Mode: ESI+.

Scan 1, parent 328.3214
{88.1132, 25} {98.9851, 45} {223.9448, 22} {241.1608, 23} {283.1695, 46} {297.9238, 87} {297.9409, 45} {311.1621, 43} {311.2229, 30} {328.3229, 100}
Ion formula C20H42NO2+; adduct and structure open. A better scan would help confirm this. Retention time: 3.4 min.

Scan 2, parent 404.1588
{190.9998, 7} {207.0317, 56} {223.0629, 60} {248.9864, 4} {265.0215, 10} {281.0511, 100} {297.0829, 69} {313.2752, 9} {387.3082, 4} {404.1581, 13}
Likely siloxane background ion. Confidence 0.95. Retention time: 3.4 min.

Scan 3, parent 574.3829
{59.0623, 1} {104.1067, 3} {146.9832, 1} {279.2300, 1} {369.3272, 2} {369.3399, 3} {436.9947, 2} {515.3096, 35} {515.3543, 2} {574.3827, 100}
Likely formula C28H58NO7P ([M+Na]+, ion C28H58NNaO7P+). Class: Glycerophospholipids. Confidence 0.93. Retention time: 3.4 min.
Fragment ions: 104.1067 C5H14NO+; 515.3096 C25H49NaO7P+ (loss of C3H9N); 515.3543 C28H52O6P+ (loss of H6NNaO); 574.3827 precursor
Possible structures for C28H58NO7P [M+Na]+ (probability): CC(C)CCCCCCCCCCCCCC(C)CC(=O)OCC(O)COP(=O)([O-])OCC[N+](C)(C)C 0.07; CCCCCCCCCCCCCCCCOC(C)(C)C(COP(=O)([O-])OCC[N+](C)(C)C)OC(C)=O 0.03; none of these 0.90

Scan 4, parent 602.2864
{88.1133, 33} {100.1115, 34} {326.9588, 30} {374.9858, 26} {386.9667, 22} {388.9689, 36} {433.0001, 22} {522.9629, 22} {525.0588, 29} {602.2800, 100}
By mass alone: 100.1115 C6H14N+, 88.1133 C5H14N+. Retention time: 3.4 min.

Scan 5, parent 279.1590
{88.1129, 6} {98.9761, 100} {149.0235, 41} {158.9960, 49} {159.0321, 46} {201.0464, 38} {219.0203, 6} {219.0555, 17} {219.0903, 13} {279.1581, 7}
Reads as calcium adduct ion (CaC10H27N2O4+). Confidence 0.73. Retention time: 3.4 min.

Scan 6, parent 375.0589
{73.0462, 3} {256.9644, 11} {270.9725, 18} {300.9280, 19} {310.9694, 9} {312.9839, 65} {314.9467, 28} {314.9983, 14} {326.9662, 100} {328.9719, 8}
Likely inorganic or metal-containing ion. Confidence 0.80. Retention time: 3.4 min.

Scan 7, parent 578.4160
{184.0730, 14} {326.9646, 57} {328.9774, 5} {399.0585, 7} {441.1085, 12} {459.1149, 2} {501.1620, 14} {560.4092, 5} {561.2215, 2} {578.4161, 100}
Tentative composition C30H61NO7P+. Retention time: 3.4 min.

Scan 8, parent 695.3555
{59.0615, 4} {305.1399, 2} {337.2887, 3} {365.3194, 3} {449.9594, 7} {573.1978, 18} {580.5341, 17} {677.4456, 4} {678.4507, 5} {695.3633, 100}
Tentative composition C35H57N2O8P2+. Another ion of the same compound would help confirm this. Retention time: 3.4 min.

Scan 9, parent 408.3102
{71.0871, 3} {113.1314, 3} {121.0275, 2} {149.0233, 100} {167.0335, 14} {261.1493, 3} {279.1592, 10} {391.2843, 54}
Likely formula C24H38O4 ([M+NH4]+, ion C24H42NO4+). Class: Benzene and substituted derivatives. Confidence 0.87. Retention time: 3.5 min.
Fragment ions: 149.0233 C8H5O3+; 167.0335 C8H7O4+; 279.1592 C16H23O4+ (loss of C8H19N); 391.2843 C24H39O4+ (loss of NH3)
Possible structures for C24H38O4 [M+NH4]+ (probability): Bis(2-ethylhexyl) terephthalate, CCCCC(CC)COC(=O)c1ccc(C(=O)OCC(CC)CCCC)cc1 0.30; bis(2-ethylhexyl) benzene-1,3-dicarboxylate, CCCCC(CC)COC(=O)c1cccc(C(=O)OCC(CC)CCCC)c1 0.09; dioctyl benzene-1,4-dicarboxylate, CCCCCCCCOC(=O)c1ccc(C(=O)OCCCCCCCC)cc1 0.06; bis(6-methylheptyl) benzene-1,3-dicarboxylate, CC(C)CCCCCOC(=O)c1cccc(C(=O)OCCCCCC(C)C)c1 0.04; dioctyl benzene-1,3-dicarboxylate, CCCCCCCCOC(=O)c1cccc(C(=O)OCCCCCCCC)c1 0.04; none of these 0.47

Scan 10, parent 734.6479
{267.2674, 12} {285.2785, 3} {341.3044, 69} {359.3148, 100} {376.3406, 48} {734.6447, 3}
Likely formula C21H42O4 ([2M+NH4]+, ion C42H88NO8+). Another ion of the same compound would help confirm this. Confidence 0.74. Retention time: 3.5 min.
Fragment ions: 267.2674 C18H35O+; 341.3044 C21H41O3+; 359.3148 C21H43O4+; 376.3406 C21H46NO4+; 734.6447 precursor

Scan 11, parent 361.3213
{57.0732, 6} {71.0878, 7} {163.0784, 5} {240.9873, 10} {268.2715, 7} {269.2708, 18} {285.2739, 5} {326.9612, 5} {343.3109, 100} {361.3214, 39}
Neutral losses: H2O to 343.3109. Tentative formulas, best first: C23H41N2O+ (score 0.93, explains 30%). Top candidate: [M+H]+ of C23H40N2O. Retention time: 3.5 min.

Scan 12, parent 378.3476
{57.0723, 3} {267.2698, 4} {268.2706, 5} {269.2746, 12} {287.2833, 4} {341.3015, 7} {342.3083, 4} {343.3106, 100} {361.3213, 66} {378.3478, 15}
Neutral losses: NH3 to 361.3213, H2O + NH3 to 343.3106. Tentative formulas, best first: C23H44N3O+ (score 0.94, explains 58%). Top candidate: [M+H]+ of C23H43N3O. Under C23H44N3O+: peaks explained: 361.3213 C23H41N2O+, 343.3106 C23H39N2+, 267.2698 C18H35O+. Retention time: 3.5 min.

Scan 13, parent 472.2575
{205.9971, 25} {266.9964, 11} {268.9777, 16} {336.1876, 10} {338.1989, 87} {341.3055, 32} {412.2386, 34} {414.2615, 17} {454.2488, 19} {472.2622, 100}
Neutral losses: H2O to 454.2488, C2H4O2 to 412.2386. Retention time: 3.6 min.

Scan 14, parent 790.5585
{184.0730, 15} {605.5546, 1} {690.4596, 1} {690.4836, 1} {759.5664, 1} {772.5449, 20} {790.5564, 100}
Tentative composition C42H81NO10P+. Class: Glycerophospholipids. Confidence 0.90. Retention time: 3.6 min.
Fragment ions: 184.0730 C5H15NO4P+; 772.5449 C42H79NO9P+ (loss of H2O); 790.5564 precursor

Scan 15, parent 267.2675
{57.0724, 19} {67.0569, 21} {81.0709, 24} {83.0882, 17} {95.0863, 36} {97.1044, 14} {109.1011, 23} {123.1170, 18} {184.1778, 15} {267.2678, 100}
Ion formula C18H35O+; adduct and structure open. A better scan would help confirm this. Retention time: 3.6 min.

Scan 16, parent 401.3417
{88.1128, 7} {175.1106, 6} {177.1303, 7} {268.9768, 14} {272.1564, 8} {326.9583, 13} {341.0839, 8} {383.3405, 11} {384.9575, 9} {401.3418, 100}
Tentative composition C27H45O2+. Retention time: 3.8 min.

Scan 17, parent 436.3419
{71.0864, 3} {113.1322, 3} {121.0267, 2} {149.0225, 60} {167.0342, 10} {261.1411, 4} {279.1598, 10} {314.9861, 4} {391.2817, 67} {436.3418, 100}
Likely formula C26H42O4 ([M+NH4]+, ion C26H46NO4+). A better scan would help confirm this. Confidence 0.77. Retention time: 3.8 min.
Fragment ions: 71.0864 C5H11+; 113.1322 C8H17+; 149.0225 C8H5O3+; 167.0342 C8H7O4+; 279.1598 C16H23O4+ (loss of C10H23N); 436.3418 precursor

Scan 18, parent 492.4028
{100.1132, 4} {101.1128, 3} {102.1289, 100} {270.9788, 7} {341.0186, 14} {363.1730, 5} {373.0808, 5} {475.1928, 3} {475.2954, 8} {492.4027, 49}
Tentative composition C30H54NO4+. A better scan would help confirm this. Confidence 0.78. Retention time: 3.9 min.

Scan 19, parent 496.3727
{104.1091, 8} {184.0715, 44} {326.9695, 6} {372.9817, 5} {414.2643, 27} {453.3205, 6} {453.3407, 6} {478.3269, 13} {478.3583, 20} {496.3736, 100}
Tentative composition C25H55NO6P+. A better scan would help confirm this. Retention time: 3.9 min.

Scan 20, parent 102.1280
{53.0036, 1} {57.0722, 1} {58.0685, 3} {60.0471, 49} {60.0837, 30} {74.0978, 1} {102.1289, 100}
Tentative composition C6H16N+. Retention time: 3.9 min.

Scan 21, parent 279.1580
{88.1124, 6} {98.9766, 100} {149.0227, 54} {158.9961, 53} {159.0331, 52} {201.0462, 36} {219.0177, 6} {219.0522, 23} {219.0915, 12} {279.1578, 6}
Reads as calcium adduct ion (CaC10H27N2O4+). Confidence 0.73. Retention time: 3.9 min.

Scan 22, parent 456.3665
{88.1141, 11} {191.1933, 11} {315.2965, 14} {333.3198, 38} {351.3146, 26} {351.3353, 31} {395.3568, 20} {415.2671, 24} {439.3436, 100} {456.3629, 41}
Ion formula C26H50NO5+; adduct and structure open. A better scan would help confirm this. Retention time: 4.0 min.

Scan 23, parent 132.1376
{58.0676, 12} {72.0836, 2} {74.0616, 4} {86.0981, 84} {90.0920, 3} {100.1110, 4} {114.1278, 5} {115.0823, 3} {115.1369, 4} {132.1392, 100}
Ion formula C7H18NO+; adduct and structure open. A better scan would help confirm this. Retention time: 4.1 min.

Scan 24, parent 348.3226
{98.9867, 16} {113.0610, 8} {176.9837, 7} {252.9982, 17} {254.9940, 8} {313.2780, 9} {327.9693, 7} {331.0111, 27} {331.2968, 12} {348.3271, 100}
Tentative composition C21H43NNaO+. Another ion of the same compound would help confirm this. Retention time: 4.1 min.

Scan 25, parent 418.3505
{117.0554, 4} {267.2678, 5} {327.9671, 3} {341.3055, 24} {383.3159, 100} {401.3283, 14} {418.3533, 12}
Likely formula C23H44O5 ([M+NH4]+, ion C23H48NO5+). Class: Glycerolipids. Confidence 0.99. Retention time: 4.1 min.
Fragment ions: 267.2678 C18H35O+ (loss of C5H13NO4); 341.3055 C21H41O3+ (loss of C2H7NO2); 383.3159 C23H43O4+ (loss of H2O + NH3); 401.3283 C23H45O5+ (loss of NH3); 418.3533 precursor

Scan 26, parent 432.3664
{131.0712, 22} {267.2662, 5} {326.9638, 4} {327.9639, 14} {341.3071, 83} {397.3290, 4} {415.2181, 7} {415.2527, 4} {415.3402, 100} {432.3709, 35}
Tentative composition C24H50NO5+. Retention time: 4.1 min.
Fragment ions: 131.0712 C6H11O3+; 341.3071 C21H41O3+ (loss of C3H9NO2); 415.3402 C24H47O5+ (loss of NH3); 432.3709 precursor

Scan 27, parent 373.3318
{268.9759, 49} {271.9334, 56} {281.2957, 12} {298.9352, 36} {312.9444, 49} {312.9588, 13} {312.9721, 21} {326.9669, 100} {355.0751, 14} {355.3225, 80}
Ion formula C22H45O4+; adduct and structure open. Another ion of the same compound would help confirm this. Retention time: 4.1 min.

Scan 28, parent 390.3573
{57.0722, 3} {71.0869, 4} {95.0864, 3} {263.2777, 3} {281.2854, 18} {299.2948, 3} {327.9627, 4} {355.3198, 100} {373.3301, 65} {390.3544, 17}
Likely formula C22H44O4 ([M+NH4]+, ion C22H48NO4+). Class: Glycerolipids. Confidence 0.95. Retention time: 4.1 min.
Fragment ions: 281.2854 C19H37O+ (loss of C3H11NO3); 355.3198 C22H43O3+ (loss of H2O + NH3); 373.3301 C22H45O4+ (loss of NH3); 390.3544 precursor

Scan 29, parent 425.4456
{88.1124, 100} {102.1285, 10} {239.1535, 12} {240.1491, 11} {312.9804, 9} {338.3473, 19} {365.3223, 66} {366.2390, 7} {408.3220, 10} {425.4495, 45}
By mass alone: 102.1285 C6H16N+, 88.1124 C5H14N+. Retention time: 4.2 min.

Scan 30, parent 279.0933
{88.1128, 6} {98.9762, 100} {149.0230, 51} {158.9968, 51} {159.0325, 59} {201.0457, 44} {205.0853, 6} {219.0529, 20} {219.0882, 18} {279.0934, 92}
Ion formula C18H16OP+; adduct and structure open. Some main peaks are unassigned, so the spectrum may be mixed. Retention time: 4.2 min.

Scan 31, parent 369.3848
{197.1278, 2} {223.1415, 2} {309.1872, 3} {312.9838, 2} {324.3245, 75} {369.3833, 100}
Tentative formulas, best first: C23H49N2O+ (score 0.29, explains 41%). Retention time: 4.3 min.

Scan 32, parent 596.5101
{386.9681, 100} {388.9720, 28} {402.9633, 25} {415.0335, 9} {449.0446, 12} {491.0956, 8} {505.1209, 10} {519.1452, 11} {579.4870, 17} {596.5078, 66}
Tentative composition C32H70NO8+. A better scan would help confirm this. Some main peaks are unassigned, so the spectrum may be mixed. Retention time: 4.3 min.

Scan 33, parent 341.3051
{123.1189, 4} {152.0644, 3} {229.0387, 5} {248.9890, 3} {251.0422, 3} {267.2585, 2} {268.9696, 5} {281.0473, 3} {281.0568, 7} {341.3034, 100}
Tentative composition C21H41O3+. This spectrum alone may not be enough to confirm it. Retention time: 4.4 min.

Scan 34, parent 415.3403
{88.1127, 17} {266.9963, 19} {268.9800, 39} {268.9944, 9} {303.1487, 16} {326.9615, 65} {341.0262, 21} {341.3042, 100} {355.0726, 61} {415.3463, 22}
Ion formula C24H47O5+; adduct and structure open. Another ion of the same compound would help confirm this. Retention time: 4.4 min.

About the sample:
This injection: run type: pooled QC
Data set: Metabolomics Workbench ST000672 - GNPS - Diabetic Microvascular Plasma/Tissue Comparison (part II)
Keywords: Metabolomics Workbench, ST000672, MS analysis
